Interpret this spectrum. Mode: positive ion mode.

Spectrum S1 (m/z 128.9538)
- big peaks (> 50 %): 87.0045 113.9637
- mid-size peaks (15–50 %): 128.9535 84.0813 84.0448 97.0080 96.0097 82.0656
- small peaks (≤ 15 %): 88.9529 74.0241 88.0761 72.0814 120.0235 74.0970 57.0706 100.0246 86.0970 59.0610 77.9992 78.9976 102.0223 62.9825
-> Unassigned. Retention time: 4.3 min.

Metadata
Species: Homo sapiens
Mass spectrometer: Q Exactive
Study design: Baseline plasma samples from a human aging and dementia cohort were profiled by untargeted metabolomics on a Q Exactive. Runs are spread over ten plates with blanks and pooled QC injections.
Sample metadata: material: blood plasma
Study: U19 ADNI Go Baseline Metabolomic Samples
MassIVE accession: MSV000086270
